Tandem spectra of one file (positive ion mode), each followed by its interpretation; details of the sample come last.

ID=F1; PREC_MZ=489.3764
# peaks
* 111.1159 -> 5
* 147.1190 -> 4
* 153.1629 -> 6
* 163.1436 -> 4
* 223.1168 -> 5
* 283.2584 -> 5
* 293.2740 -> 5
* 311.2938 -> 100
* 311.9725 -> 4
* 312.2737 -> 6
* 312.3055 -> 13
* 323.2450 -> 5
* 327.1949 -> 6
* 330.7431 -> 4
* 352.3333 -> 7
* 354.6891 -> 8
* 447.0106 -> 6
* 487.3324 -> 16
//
Best ion formula, uncertain: C27H53O7+. A better scan would help confirm this. Confidence 0.89. RT 509 s.
Annotated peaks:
m/z 111.1159 C8H15+
m/z 153.1629 C11H21+
m/z 223.1168 C9H19O6+
m/z 311.2938 C20H39O2+ (loss of C7H14O5)

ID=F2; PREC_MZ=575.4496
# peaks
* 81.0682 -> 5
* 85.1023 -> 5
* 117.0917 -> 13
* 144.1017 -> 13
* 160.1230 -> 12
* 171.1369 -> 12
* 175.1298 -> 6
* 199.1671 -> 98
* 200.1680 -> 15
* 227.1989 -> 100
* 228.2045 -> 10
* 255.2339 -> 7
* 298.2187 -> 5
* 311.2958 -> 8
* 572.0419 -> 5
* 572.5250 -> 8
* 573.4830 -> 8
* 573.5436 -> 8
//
Best ion formula, uncertain: C32H63O8+. A better scan would help confirm this. Some main peaks are unassigned, so the spectrum may be mixed. RT 523 s.

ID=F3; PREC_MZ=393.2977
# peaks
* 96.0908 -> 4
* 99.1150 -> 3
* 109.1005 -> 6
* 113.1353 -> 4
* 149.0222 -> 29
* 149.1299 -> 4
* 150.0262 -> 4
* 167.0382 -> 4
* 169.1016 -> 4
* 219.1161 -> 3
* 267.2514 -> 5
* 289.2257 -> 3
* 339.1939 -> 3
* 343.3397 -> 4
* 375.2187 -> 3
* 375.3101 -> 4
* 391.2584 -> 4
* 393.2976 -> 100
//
Best ion formula, uncertain: C24H41O4+. A better scan would help confirm this. RT 501 s.

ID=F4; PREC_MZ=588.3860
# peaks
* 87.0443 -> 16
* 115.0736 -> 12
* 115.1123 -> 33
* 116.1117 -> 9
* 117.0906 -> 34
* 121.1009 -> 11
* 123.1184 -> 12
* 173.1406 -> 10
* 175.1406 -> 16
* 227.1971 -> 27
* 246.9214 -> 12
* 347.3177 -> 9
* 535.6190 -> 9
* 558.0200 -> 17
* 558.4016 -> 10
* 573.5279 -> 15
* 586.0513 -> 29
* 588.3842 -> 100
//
Fragments with one fitting formula: 121.1009 C9H13+, 115.1123 C7H15O+, 87.0443 C4H7O2+. Formula: undetermined. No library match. RT 518 s.

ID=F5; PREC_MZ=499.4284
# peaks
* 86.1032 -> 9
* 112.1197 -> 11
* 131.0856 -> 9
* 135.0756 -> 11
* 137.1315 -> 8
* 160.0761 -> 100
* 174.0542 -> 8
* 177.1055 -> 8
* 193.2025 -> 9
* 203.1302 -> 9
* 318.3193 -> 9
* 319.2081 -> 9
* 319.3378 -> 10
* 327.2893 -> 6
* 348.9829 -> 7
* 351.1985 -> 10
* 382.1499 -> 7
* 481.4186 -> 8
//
Tentatively N-behenoyl-5-hydroxytryptamide, CCCCCCCCCCCCCCCCCCCCCC(=O)NCCc1c[nH]c2ccc(O)cc12 or a related isomer (C32H54N2O2, [M+H]+). A better scan would help confirm this. Confidence 0.68. RT 515 s.
Annotated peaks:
m/z 131.0856 C10H11+
m/z 137.1315 C10H17+
m/z 160.0761 C10H10NO+
m/z 174.0542 C10H8NO2+
Possible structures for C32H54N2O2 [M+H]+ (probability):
N-behenoyl-5-hydroxytryptamide, CCCCCCCCCCCCCCCCCCCCCC(=O)NCCc1c[nH]c2ccc(O)cc12 (35%)
not listed (65%)

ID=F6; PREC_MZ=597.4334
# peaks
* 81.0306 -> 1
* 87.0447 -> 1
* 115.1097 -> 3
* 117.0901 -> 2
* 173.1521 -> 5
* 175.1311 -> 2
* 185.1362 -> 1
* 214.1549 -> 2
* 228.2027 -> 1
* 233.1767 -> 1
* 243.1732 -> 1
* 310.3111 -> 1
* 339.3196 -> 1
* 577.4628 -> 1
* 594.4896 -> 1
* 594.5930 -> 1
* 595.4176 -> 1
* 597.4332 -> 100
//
Best ion formula, uncertain: C32H62NaO8+. Another ion of the same compound would help confirm this. RT 522 s.

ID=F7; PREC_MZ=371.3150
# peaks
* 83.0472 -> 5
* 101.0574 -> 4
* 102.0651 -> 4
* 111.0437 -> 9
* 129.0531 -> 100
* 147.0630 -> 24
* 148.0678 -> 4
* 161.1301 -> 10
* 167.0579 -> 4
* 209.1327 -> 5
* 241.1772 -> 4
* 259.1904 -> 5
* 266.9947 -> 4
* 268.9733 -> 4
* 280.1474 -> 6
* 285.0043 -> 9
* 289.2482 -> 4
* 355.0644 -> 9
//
Composition C22H43O4+; not identified further. A better scan would help confirm this. Some main peaks are unassigned, so the spectrum may be mixed. RT 502 s.

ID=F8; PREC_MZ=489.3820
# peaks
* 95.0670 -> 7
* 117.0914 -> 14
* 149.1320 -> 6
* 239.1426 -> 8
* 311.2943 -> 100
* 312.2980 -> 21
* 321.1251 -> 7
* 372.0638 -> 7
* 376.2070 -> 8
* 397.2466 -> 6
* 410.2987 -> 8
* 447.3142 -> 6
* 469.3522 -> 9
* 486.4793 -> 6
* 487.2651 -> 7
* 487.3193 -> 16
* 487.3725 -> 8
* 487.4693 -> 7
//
Fragments with one fitting formula: 149.1320 C11H17+, 117.0914 C6H13O2+. Formula: undetermined. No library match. RT 507 s.

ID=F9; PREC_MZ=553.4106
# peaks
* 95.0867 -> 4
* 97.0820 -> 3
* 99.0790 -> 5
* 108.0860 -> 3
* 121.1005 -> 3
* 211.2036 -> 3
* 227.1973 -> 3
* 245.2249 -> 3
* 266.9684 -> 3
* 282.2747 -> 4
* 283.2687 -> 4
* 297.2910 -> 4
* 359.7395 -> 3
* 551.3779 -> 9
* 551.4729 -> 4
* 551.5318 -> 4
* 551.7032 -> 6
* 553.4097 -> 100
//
Best ion formula, uncertain: C30H58NaO7+. A better scan would help confirm this. RT 525 s.

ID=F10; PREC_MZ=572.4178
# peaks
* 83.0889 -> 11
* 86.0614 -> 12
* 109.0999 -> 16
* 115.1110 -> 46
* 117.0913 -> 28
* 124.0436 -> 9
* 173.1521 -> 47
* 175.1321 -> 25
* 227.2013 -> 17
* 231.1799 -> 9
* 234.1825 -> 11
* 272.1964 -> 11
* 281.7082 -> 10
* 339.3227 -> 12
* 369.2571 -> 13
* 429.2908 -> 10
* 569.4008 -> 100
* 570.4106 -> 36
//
Best ion formula, uncertain: C31H58NO8+. The call may need more than this one scan. RT 512 s.

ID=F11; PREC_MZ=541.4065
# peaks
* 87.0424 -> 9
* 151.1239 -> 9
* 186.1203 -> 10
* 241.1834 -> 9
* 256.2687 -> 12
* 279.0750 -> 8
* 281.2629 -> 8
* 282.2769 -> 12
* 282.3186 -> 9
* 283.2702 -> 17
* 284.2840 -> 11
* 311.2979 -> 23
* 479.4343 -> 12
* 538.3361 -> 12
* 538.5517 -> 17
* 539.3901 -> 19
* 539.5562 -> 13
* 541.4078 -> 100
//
Best ion formula, uncertain: C29H58NaO7+. Another ion of the same compound would help confirm this. RT 514 s.

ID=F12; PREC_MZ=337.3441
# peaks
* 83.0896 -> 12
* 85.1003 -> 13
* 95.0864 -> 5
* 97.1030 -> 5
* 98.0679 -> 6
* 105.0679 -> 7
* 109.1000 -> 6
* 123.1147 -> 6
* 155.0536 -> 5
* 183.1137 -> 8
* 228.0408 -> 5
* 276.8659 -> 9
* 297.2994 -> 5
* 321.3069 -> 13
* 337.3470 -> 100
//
Best ion formula, uncertain: C23H45O+. A better scan would help confirm this. RT 520 s.

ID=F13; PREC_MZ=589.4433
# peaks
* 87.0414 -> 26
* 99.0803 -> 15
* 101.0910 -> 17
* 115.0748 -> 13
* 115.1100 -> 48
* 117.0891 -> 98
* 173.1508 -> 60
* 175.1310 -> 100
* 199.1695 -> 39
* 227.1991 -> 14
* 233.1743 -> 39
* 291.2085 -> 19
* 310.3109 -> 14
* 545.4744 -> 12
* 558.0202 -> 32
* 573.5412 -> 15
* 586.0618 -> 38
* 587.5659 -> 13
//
Best ion formula, uncertain: C36H61O6+. A better scan would help confirm this. Some main peaks are unassigned, so the spectrum may be mixed. RT 521 s.

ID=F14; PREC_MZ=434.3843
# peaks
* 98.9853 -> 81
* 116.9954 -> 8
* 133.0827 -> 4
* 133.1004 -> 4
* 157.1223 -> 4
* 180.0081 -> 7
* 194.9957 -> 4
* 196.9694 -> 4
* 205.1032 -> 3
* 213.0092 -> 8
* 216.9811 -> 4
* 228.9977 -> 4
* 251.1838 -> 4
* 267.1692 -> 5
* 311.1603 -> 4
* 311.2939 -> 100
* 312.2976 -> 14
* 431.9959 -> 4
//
Composition C24H52NO5+; not identified further. Some main peaks are unassigned, so the spectrum may be mixed. RT 491 s.

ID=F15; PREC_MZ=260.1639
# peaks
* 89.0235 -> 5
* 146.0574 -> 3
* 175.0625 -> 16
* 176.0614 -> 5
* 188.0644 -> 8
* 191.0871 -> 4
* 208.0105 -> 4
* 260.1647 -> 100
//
[M+H]+ of C16H21NO2; best candidate, uncertain: 2-heptyl-3-hydroxy-4(1H)-Quinolone, CCCCCCCc1nc2ccccc2c(O)c1O. RT 512 s.

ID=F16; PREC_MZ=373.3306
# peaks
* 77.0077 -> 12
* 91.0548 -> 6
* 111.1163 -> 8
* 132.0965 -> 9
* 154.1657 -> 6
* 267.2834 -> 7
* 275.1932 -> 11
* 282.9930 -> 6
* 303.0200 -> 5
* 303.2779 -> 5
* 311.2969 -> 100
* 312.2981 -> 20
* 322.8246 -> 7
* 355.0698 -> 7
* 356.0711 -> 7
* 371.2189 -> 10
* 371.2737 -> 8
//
Best ion formula, uncertain: C22H45O4+. A better scan would help confirm this. RT 492 s.

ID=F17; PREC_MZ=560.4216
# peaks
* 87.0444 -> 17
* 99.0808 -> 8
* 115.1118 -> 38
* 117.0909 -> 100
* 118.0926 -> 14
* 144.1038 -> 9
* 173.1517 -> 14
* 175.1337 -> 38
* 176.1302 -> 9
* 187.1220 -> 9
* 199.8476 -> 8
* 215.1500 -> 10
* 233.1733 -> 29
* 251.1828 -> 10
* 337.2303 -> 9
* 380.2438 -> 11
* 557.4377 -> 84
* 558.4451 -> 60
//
Fragments with one fitting formula: 115.1118 C7H15O+, 99.0808 C6H11O+, 87.0444 C4H7O2+. Formula: undetermined. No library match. RT 512 s.

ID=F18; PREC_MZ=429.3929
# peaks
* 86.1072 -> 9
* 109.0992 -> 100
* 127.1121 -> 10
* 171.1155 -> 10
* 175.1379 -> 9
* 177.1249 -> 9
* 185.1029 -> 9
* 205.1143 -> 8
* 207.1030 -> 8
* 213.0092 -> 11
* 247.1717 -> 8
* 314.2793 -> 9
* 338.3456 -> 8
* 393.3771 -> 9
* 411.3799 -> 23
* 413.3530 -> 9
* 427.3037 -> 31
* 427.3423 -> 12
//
Best ion formula, uncertain: C26H53O4+. A better scan would help confirm this. Some main peaks are unassigned, so the spectrum may be mixed. RT 503 s.

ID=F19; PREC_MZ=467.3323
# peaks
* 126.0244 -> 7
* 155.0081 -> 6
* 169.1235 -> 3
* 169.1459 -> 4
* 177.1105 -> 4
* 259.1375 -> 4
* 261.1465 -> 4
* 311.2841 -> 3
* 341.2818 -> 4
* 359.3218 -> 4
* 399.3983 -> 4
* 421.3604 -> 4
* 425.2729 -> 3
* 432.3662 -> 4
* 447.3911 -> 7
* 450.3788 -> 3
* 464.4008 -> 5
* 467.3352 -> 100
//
Best ion formula, uncertain: C25H48NaO6+. Another ion of the same compound would help confirm this. RT 510 s.

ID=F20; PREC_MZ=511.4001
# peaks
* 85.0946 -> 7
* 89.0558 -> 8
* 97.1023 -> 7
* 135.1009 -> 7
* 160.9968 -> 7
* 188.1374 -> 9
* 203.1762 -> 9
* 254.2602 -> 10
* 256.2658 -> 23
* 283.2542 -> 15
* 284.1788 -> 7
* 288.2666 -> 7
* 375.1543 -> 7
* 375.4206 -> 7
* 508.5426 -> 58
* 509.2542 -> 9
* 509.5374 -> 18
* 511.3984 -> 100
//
Best ion formula, uncertain: C28H56NaO6+. A better scan would help confirm this. RT 523 s.

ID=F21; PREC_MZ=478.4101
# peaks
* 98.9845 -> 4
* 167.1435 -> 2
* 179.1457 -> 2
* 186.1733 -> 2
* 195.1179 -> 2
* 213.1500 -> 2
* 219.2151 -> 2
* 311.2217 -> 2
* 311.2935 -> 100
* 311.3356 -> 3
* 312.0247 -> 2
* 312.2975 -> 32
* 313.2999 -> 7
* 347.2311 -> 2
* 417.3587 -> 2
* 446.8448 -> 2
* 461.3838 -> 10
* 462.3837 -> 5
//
Composition C26H56NO6+; not identified further. Some main peaks are unassigned, so the spectrum may be mixed. RT 490 s.

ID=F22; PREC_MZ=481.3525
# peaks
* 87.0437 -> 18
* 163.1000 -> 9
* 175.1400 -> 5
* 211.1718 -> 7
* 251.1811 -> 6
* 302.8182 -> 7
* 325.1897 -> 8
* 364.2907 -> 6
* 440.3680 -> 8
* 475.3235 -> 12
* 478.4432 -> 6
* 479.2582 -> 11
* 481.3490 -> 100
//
Best ion formula, uncertain: C26H50NaO6+. Another ion of the same compound would help confirm this. RT 505 s.

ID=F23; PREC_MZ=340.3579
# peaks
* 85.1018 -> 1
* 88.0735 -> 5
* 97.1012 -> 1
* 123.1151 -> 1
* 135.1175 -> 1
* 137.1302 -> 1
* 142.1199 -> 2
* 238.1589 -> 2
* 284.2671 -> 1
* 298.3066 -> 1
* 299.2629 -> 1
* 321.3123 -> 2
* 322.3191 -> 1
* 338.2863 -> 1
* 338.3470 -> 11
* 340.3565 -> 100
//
Best ion formula, uncertain: C22H46NO+. A better scan would help confirm this. RT 516 s.

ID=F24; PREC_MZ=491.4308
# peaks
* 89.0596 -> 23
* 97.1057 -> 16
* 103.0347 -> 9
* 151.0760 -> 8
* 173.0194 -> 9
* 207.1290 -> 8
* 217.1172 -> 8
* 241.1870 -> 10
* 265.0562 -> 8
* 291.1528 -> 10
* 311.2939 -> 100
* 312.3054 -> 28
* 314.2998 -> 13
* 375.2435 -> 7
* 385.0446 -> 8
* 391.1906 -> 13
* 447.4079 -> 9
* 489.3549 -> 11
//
Composition C28H59O6+; not identified further. A better scan would help confirm this. Some main peaks are unassigned, so the spectrum may be mixed. RT 510 s.

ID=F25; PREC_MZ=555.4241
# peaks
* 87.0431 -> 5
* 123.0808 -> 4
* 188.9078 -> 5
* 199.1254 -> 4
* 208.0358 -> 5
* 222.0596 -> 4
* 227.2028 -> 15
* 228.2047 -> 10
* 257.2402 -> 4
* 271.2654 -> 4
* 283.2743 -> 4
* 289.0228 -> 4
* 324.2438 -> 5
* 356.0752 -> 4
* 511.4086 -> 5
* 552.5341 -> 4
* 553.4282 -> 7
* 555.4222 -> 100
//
Best ion formula, uncertain: C30H60NaO7+. A better scan would help confirm this. RT 521 s.

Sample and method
Sample origin: Homo sapiens
Instrument: maXis impact HD
Material: stool (fecal swab)
Method: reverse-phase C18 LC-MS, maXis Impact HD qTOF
Extract: 90% ethanol-water
Title: American Gut Phase 1 - Metabolomics
Accession: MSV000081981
